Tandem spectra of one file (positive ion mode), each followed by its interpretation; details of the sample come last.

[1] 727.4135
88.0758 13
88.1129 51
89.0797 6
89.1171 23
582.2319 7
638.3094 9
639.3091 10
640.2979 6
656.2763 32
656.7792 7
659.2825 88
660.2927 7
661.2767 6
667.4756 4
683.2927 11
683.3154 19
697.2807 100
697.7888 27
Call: Small ions: 88.1129 C5H14N+, 88.0758 C4H10NO+. No confident formula. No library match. Elutes at 2.6 min.

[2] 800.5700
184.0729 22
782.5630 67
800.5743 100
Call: Precursor loses H2O to 782.5630. Best ion formula, uncertain: C44H81NO9P+. The selected precursor is its M+2 isotope peak. Elutes at 4.5 min.

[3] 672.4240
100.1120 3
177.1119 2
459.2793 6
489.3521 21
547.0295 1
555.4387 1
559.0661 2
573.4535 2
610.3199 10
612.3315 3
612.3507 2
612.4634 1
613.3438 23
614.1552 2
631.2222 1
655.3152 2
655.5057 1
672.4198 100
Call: Small ions: 100.1120 C6H14N+. No confident formula. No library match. Elutes at 2.4 min.

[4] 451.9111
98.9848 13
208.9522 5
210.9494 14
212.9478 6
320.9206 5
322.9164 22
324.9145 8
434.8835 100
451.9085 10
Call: Reads as inorganic or metal-containing ion. Confidence 0.80. Elutes at 0.7 min.

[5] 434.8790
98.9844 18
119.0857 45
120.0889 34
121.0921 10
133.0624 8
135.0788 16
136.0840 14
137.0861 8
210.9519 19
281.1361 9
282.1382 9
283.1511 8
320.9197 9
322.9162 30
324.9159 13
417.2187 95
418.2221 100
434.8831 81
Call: Small ions: 119.0857 C9H11+. No confident formula. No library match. Elutes at 0.8 min.

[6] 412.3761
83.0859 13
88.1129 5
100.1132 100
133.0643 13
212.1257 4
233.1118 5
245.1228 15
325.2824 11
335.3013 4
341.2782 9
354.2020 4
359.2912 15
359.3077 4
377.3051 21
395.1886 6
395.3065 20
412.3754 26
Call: Small ions: 100.1132 C6H14N+, 83.0859 C6H11+. Ranked ion formulas (unconfirmed): C25H50NO3+ (score 0.30, explains 34%). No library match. Elutes at 1.2 min.

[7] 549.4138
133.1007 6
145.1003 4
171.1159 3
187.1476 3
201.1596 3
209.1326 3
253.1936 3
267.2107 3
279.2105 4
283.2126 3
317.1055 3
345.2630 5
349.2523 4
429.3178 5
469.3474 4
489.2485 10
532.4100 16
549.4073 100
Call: Small ions: 133.1007 C10H13+. No confident formula. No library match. Elutes at 4.5 min.

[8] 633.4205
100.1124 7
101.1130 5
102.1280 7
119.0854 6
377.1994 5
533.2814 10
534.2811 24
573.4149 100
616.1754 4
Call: Small ions: 119.0854 C9H11+, 102.1280 C6H16N+, 100.1124 C6H14N+. No confident formula. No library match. Elutes at 2.2 min.

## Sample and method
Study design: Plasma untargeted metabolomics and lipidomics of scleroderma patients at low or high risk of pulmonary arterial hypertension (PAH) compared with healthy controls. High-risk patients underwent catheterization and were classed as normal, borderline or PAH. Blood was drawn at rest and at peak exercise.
Run type: pooled QC
Method: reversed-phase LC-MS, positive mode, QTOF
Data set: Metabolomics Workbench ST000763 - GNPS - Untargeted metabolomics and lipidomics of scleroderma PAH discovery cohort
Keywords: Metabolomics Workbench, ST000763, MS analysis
